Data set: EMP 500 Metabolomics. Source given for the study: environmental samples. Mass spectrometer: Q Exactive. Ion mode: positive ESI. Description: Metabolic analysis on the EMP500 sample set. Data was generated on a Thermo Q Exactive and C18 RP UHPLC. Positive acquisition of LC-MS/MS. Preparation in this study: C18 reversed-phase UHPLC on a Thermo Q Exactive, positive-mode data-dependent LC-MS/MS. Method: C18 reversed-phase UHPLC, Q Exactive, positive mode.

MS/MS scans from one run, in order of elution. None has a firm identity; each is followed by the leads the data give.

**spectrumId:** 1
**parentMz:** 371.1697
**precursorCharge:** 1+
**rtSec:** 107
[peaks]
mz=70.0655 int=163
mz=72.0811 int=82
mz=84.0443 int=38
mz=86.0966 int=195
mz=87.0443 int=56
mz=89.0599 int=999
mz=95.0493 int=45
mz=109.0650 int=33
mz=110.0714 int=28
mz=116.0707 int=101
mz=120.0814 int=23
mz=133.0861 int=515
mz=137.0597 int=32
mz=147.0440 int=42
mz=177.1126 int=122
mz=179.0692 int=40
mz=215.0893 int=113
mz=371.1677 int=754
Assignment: By mass alone: 116.0707 C5H10NO2+, 89.0599 C4H9O2+, 87.0443 C4H7O2+, 86.0966 C5H12N+, 72.0811 C4H10N+, 70.0655 C4H8N+. Formula: undetermined. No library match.

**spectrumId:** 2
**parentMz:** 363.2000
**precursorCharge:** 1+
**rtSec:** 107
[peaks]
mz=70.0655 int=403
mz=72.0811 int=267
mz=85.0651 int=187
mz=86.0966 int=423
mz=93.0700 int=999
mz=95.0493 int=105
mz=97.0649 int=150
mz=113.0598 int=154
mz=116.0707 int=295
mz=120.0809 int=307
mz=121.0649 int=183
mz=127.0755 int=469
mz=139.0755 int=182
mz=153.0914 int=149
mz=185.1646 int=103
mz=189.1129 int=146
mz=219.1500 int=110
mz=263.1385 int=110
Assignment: By mass alone: 127.0755 C7H11O2+, 121.0649 C8H9O+, 120.0809 C8H10N+, 116.0707 C5H10NO2+, 113.0598 C6H9O2+, 97.0649 C6H9O+, 95.0493 C6H7O+, 93.0700 C7H9+, 86.0966 C5H12N+, 85.0651 C5H9O+, 72.0811 C4H10N+, 70.0655 C4H8N+. Formula: undetermined. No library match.

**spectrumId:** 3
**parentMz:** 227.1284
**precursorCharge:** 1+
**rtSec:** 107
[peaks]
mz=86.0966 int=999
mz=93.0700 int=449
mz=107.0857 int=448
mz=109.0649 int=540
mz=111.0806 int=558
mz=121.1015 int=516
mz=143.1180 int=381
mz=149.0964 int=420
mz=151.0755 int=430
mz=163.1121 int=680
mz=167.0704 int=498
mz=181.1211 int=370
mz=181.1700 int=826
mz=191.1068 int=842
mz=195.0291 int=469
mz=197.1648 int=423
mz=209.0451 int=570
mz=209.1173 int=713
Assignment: Neutral losses: H2O to 209.1173, 2 H2O to 191.1068, CH2O2 + H2O to 163.1121. By mass alone: 163.1121 C11H15O+, 149.0964 C10H13O+, 111.0806 C7H11O+, 109.0649 C7H9O+, 107.0857 C8H11+, 93.0700 C7H9+, 86.0966 C5H12N+. Formula: undetermined. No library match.

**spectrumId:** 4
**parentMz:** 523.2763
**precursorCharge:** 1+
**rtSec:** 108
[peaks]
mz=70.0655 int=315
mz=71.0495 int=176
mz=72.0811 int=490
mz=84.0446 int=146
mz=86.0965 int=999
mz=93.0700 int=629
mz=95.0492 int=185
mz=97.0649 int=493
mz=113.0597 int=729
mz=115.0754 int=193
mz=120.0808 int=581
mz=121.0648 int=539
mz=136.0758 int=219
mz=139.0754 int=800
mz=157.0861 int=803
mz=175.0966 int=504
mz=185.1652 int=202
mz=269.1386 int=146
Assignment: Ion C25H39N4O8+, likely [M+H]+ of C25H38N4O8; structure open. Likely class: Polypeptides. A better scan would help confirm this.
Annotated peaks: 185.1652: C10H21N2O+; 175.0966: C8H15O4+; 157.0861: C8H13O3+; 139.0754: C8H11O2+; 136.0758: C8H10NO+; 121.0648: C8H9O+; 120.0808: C8H10N+; 115.0754: C6H11O2+; 113.0597: C6H9O2+; 97.0649: C6H9O+; 95.0492: C6H7O+; 93.0700: C7H9+; 86.0965: C5H12N+; 84.0446: C4H6NO+; 72.0811: C4H10N+; 71.0495: C4H7O+; 70.0655: C4H8N+

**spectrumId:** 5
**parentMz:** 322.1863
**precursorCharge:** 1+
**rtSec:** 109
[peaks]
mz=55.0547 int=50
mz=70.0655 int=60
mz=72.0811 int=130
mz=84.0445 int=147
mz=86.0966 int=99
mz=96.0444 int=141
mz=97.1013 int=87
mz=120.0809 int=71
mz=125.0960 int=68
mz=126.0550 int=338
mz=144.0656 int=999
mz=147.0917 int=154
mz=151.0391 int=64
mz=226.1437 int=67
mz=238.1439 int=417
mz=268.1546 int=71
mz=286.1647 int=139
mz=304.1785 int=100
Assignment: Best ion formula, uncertain: C14H28NO7+.
Annotated peaks: 286.1647: C14H24NO5+ loss of 2 H2O; 268.1546: C14H22NO4+ loss of 3 H2O; 238.1439: C13H20NO3+ loss of CH8O4; 226.1437: C12H20NO3+ loss of C2H8O4; 151.0391: C8H7O3+; 144.0656: C6H10NO3+; 126.0550: C6H8NO2+; 125.0960: C8H13O+; 120.0809: C8H10N+; 97.1013: C7H13+; 96.0444: C5H6NO+; 86.0966: C5H12N+; 84.0445: C4H6NO+; 72.0811: C4H10N+; 70.0655: C4H8N+; 55.0547: C4H7+
Ranked candidates for C14H27NO7 [M+H]+: CCCCCC(O)CC(=O)NC1C(O)OC(CO)C(O)C1O (in silico), p=8%; CCCCOCCOC1OC(CO)C(O)C(O)C1NC(C)=O, p=5%; CC(=O)OCC1OC(OCCCCCCO)C(N)C(O)C1O, p=3%; not listed, p=84%

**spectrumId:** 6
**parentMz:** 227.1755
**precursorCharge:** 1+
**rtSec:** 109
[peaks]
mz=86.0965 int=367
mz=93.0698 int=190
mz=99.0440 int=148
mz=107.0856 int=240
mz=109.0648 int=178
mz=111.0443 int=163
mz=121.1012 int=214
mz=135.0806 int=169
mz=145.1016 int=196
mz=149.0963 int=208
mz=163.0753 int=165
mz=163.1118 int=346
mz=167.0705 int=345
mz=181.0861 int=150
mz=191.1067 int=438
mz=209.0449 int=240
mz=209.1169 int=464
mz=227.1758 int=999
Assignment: Best ion formula, uncertain: C12H23N2O2+. A better scan would help confirm this.
Annotated peaks: 227.1758: C12H23N2O2+ (precursor); 163.1118: C11H15O+ loss of CH8N2O; 149.0963: C10H13O+ loss of C2H10N2O; 135.0806: C9H11O+ loss of C3H12N2O; 111.0443: C6H7O2+; 109.0648: C7H9O+; 107.0856: C8H11+; 99.0440: C5H7O2+; 93.0698: C7H9+; 86.0965: C5H12N+

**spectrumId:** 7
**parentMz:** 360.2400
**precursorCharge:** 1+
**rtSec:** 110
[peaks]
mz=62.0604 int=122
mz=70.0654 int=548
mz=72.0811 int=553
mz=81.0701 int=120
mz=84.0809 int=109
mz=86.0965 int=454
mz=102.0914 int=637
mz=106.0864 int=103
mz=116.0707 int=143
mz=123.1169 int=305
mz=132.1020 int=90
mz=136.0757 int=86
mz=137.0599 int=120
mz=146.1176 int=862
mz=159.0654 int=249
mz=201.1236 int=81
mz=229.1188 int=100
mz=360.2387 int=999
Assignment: Ion C18H34NO6+, likely [M+H]+ of C18H33NO6; structure open. A better scan would help confirm this.
Annotated peaks: 360.2387: C18H34NO6+ (precursor); 159.0654: C7H11O4+; 146.1176: C7H16NO2+; 137.0599: C8H9O2+; 136.0757: C8H10NO+; 132.1020: C6H14NO2+; 123.1169: C9H15+; 116.0707: C5H10NO2+; 106.0864: C4H12NO2+; 102.0914: C5H12NO+; 86.0965: C5H12N+; 84.0809: C5H10N+; 81.0701: C6H9+; 72.0811: C4H10N+; 70.0654: C4H8N+; 62.0604: C2H8NO+

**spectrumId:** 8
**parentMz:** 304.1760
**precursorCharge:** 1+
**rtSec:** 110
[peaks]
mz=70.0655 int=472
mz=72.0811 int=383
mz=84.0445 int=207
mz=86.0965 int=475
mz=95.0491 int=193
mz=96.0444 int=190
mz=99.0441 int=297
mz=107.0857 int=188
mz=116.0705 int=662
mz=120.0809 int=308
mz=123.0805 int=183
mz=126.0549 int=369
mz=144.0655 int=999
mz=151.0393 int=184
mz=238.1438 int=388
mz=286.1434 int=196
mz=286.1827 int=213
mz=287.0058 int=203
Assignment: Best ion formula, uncertain: C14H26NO6+. The call may need more than this one scan.
Annotated peaks: 238.1438: C13H20NO3+ loss of CH6O3; 151.0393: C8H7O3+; 123.0805: C8H11O+; 107.0857: C8H11+; 99.0441: C5H7O2+; 95.0491: C6H7O+

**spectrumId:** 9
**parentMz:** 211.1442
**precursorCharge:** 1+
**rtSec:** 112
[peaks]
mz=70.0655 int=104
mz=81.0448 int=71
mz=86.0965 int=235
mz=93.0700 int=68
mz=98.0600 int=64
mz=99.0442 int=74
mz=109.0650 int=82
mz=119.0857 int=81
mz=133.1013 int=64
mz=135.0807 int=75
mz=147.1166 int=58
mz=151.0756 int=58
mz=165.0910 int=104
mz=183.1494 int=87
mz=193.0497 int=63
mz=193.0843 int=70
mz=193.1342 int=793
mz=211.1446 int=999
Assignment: [M+H]+ of C11H18N2O2; probably Cyclo(proline-leucine), CC(C)CC1NC(=O)C2CCCN2C1=O or a near isomer.
Annotated peaks: 211.1446: C11H19N2O2+ (precursor); 193.1342: C11H17N2O+ loss of H2O; 183.1494: C10H19N2O+ loss of CO; 165.0910: C10H13O2+ loss of CH6N2; 151.0756: C9H11O2+ loss of C2H8N2; 135.0807: C9H11O+ loss of C2H8N2O; 119.0857: C9H11+ loss of C2H8N2O2; 109.0650: C7H9O+; 99.0442: C5H7O2+; 98.0600: C5H8NO+; 93.0700: C7H9+; 86.0965: C5H12N+; 81.0448: C4H5N2+; 70.0655: C4H8N+
Ranked candidates for C11H18N2O2 [M+H]+: Cyclo(proline-leucine), CC(C)CC1NC(=O)C2CCCN2C1=O, p=78%; not listed, p=22%

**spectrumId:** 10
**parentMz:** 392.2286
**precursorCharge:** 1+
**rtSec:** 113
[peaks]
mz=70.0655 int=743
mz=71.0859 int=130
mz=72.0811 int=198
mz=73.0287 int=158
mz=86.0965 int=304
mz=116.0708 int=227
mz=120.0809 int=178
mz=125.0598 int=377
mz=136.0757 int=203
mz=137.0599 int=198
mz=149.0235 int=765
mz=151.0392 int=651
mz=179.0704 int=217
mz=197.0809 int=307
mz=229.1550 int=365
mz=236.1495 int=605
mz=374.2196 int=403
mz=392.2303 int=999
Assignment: Ion C19H30N5O4+, likely [M+H]+ of C19H29N5O4; structure open. A better scan would help confirm this.
Annotated peaks: 392.2303: C19H30N5O4+ (precursor); 374.2196: C19H28N5O3+ loss of H2O; 229.1550: C11H21N2O3+; 197.0809: C10H13O4+; 179.0704: C10H11O3+; 151.0392: C8H7O3+; 149.0235: C8H5O3+; 137.0599: C8H9O2+; 136.0757: C8H10NO+; 125.0598: C7H9O2+; 120.0809: C8H10N+; 116.0708: C5H10NO2+; 86.0965: C5H12N+; 73.0287: C3H5O2+; 72.0811: C4H10N+; 71.0859: C5H11+; 70.0655: C4H8N+

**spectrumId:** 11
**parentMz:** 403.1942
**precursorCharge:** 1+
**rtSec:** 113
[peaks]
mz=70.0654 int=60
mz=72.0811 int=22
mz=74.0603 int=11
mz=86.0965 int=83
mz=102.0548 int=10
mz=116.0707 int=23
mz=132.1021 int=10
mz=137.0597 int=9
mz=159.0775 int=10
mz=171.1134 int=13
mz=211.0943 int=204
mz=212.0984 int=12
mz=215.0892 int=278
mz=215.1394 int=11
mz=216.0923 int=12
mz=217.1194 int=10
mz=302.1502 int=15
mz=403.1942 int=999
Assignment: By mass alone: 116.0707 C5H10NO2+, 86.0965 C5H12N+, 72.0811 C4H10N+, 70.0654 C4H8N+. Formula: undetermined. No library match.

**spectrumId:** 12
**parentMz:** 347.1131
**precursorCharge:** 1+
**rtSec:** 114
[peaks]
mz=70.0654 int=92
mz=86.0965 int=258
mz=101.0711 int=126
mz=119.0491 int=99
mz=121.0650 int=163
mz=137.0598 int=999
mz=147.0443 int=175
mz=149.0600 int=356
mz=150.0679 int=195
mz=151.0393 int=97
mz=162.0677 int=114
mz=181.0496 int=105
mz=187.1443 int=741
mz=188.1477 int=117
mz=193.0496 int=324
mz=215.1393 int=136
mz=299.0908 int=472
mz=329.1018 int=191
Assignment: Neutral losses: H2O to 329.1018. By mass alone: 121.0650 C8H9O+, 101.0711 C4H9N2O+, 86.0965 C5H12N+, 70.0654 C4H8N+. Formula: undetermined. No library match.

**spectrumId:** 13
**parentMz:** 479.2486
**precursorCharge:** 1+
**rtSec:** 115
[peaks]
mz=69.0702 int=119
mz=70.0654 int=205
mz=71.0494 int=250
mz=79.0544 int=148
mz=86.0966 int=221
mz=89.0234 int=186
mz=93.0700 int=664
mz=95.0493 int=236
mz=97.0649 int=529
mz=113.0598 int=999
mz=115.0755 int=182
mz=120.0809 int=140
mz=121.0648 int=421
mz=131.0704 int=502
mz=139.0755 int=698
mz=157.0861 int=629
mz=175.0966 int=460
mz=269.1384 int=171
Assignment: By mass alone: 157.0861 C8H13O3+, 131.0704 C6H11O3+, 121.0648 C8H9O+, 120.0809 C8H10N+, 115.0755 C6H11O2+, 113.0598 C6H9O2+, 97.0649 C6H9O+, 95.0493 C6H7O+, 93.0700 C7H9+, 89.0234 C3H5O3+, 86.0966 C5H12N+, 79.0544 C6H7+, 71.0494 C4H7O+, 70.0654 C4H8N+, 69.0702 C5H9+. Formula: undetermined. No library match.

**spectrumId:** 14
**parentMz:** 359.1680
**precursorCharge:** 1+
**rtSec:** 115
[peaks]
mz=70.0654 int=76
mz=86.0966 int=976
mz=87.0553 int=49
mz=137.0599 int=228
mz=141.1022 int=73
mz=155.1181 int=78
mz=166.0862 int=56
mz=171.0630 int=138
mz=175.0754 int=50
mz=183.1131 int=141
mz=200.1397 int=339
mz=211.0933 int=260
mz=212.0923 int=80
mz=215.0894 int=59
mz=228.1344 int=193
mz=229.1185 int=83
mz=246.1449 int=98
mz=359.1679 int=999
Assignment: By mass alone: 155.1181 C8H15N2O+, 87.0553 C3H7N2O+, 86.0966 C5H12N+, 70.0654 C4H8N+. Formula: undetermined. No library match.

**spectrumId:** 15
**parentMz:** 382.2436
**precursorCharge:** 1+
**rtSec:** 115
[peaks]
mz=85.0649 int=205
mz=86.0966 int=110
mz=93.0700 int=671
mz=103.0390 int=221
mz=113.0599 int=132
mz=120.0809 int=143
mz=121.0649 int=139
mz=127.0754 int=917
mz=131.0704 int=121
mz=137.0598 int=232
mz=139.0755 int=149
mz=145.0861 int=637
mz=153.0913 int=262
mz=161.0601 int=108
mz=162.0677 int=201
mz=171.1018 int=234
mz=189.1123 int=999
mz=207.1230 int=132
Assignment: Candidate ion formulas, none certain: C17H36NO8+, score 0.71. If C17H36NO8+: fragment formulas: 207.1230 C9H19O5+, 189.1123 C9H17O4+, 171.1018 C9H15O3+, 161.0601 C10H9O2+, 153.0913 C9H13O2+, 139.0755 C8H11O2+, 137.0598 C8H9O2+, 131.0704 C6H11O3+, 127.0754 C7H11O2+, 121.0649 C8H9O+, 113.0599 C6H9O2+, 103.0390 C4H7O3+, 93.0700 C7H9+, 85.0649 C5H9O+. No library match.

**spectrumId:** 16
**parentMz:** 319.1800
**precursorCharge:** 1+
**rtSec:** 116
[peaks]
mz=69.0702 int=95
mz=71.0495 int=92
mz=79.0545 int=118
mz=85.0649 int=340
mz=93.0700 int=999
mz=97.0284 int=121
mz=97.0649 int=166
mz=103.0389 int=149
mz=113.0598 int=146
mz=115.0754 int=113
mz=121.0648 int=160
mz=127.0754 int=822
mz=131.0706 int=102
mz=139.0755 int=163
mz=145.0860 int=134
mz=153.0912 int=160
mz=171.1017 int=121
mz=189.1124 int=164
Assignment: By mass alone: 131.0706 C6H11O3+, 127.0754 C7H11O2+, 121.0648 C8H9O+, 115.0754 C6H11O2+, 113.0598 C6H9O2+, 103.0389 C4H7O3+, 97.0649 C6H9O+, 97.0284 C5H5O2+, 93.0700 C7H9+, 85.0649 C5H9O+, 79.0545 C6H7+, 71.0495 C4H7O+, 69.0702 C5H9+. Candidate ion formulas, none certain: C13H27N4O3S+, score 0.31. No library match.

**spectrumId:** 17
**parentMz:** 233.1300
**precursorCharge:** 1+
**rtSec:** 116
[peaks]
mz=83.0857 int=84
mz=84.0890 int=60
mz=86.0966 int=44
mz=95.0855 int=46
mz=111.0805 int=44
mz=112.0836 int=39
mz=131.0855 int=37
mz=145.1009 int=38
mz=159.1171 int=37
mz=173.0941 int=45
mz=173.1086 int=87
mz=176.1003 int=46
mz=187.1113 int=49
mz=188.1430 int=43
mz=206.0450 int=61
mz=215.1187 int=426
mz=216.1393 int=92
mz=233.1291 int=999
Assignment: Neutral losses: H2O to 215.1187, C2H4O2 to 173.1086. By mass alone: 111.0805 C7H11O+, 95.0855 C7H11+, 86.0966 C5H12N+, 83.0857 C6H11+. Formula: undetermined. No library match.

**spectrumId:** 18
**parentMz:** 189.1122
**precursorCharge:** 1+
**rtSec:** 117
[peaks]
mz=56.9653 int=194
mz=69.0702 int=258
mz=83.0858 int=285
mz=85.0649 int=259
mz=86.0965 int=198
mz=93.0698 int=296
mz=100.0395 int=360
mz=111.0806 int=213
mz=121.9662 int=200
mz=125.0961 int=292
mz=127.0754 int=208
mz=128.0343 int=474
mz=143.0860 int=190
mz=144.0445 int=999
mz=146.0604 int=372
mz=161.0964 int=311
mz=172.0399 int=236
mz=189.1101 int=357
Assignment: Neutral losses: CH2O2 + H2O to 125.0961. By mass alone: 127.0754 C7H11O2+, 125.0961 C8H13O+, 111.0806 C7H11O+, 86.0965 C5H12N+, 85.0649 C5H9O+, 83.0858 C6H11+, 69.0702 C5H9+. Formula: undetermined. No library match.

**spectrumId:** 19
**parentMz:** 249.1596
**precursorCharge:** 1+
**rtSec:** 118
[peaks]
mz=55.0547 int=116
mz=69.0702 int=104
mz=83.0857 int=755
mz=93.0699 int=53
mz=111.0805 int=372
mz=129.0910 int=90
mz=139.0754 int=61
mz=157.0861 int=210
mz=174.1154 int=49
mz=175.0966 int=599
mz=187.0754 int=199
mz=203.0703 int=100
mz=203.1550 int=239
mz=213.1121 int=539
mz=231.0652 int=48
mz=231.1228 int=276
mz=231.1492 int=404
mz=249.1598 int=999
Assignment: Best ion formula, uncertain: C14H21N2O2+.
Annotated peaks: 249.1598: C14H21N2O2+ (precursor); 231.1492: C14H19N2O+ loss of H2O; 203.1550: C13H19N2+ loss of CH2O2; 139.0754: C8H11O2+; 129.0910: C7H13O2+; 111.0805: C7H11O+; 93.0699: C7H9+; 83.0857: C6H11+; 69.0702: C5H9+; 55.0547: C4H7+

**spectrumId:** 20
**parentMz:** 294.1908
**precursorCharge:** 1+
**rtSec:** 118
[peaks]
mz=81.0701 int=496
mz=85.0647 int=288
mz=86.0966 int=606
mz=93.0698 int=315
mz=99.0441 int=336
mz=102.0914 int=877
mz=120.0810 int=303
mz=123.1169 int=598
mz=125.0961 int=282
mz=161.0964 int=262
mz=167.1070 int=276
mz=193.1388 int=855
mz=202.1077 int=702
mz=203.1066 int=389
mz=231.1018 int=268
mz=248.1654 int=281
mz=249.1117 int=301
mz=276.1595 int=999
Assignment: Best ion formula, uncertain: C13H28NO6+. A better scan would help confirm this.
Annotated peaks: 167.1070: C10H15O2+; 161.0964: C11H13O+; 125.0961: C8H13O+; 123.1169: C9H15+; 120.0810: C8H10N+; 102.0914: C5H12NO+; 99.0441: C5H7O2+; 93.0698: C7H9+; 86.0966: C5H12N+; 85.0647: C5H9O+; 81.0701: C6H9+
Ranked candidates for C13H24O6 [M+NH4]+: C#CCOCCOCCOCCOCCOCCO, p=13%; not listed, p=87%

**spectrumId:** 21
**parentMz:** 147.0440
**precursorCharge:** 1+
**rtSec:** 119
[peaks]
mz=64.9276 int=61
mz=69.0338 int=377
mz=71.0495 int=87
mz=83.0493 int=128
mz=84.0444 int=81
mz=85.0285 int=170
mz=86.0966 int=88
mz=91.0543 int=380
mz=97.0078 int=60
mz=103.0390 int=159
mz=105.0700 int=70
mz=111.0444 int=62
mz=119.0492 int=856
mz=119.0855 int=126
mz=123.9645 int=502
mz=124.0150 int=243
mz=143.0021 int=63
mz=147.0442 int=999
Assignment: Neutral losses: CO to 119.0492. By mass alone: 111.0444 C6H7O2+, 91.0543 C7H7+, 84.0444 C4H6NO+, 83.0493 C5H7O+, 71.0495 C4H7O+, 69.0338 C4H5O+. Formula: undetermined. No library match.

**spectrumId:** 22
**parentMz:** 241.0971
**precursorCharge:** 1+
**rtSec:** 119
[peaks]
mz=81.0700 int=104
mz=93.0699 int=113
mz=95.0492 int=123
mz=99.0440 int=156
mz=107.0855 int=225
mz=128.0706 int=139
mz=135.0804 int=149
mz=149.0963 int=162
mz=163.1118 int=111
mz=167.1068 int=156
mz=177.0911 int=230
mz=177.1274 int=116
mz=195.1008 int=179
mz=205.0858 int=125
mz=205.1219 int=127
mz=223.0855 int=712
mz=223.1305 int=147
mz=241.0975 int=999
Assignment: Composition C14H13N2O2+; not identified further.

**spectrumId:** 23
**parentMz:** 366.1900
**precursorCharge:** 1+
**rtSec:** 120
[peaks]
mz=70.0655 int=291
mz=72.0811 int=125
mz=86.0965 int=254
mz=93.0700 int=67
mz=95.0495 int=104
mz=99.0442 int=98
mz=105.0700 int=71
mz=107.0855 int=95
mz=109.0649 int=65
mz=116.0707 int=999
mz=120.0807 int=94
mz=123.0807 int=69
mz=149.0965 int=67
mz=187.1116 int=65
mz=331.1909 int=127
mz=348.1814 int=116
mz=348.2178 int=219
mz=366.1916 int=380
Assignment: Best ion formula, uncertain: C19H28NO6+.
Annotated peaks: 366.1916: C19H28NO6+ (precursor); 348.1814: C19H26NO5+ loss of H2O; 187.1116: C13H15O+; 149.0965: C10H13O+; 123.0807: C8H11O+; 120.0807: C8H10N+; 116.0707: C5H10NO2+; 109.0649: C7H9O+; 107.0855: C8H11+; 105.0700: C8H9+; 99.0442: C5H7O2+; 95.0495: C6H7O+; 93.0700: C7H9+; 86.0965: C5H12N+; 72.0811: C4H10N+; 70.0655: C4H8N+
Ranked candidates for C19H27NO6 [M+H]+: pulchellamine B, C=C1CC(O)C2C(CNCCCC(=O)O)C(=O)OC2C2C(=C)C(O)CC12, p=12%; CC(=O)OCCC=CCC1C(=O)CCC1CC(=O)N1CCCC1C(=O)O (in silico), p=4%; not listed, p=84%

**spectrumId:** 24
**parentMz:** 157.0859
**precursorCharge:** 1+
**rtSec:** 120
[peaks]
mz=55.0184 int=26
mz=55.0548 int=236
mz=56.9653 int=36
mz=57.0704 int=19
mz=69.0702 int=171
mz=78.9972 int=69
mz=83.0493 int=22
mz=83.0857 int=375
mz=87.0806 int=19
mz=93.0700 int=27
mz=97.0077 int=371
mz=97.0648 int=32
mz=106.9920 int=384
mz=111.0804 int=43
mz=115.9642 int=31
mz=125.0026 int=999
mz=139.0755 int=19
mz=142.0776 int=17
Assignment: Best ion formula, uncertain: C8H13O3+. May be an in-source fragment. Some main peaks are unassigned, so the spectrum may be mixed.

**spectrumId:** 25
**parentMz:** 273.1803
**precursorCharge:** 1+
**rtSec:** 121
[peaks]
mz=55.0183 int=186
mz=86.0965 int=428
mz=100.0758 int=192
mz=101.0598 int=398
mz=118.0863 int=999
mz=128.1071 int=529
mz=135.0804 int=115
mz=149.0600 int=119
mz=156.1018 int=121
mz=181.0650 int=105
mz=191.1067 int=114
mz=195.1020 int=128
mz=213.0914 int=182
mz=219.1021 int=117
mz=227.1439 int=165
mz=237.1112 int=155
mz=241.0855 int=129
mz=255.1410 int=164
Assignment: By mass alone: 128.1071 C7H14NO+, 118.0863 C5H12NO2+, 101.0598 C5H9O2+, 100.0758 C5H10NO+, 86.0965 C5H12N+, 55.0183 C3H3O+. Candidate ion formulas, none certain: C13H25N2O4+, score 0.24. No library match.
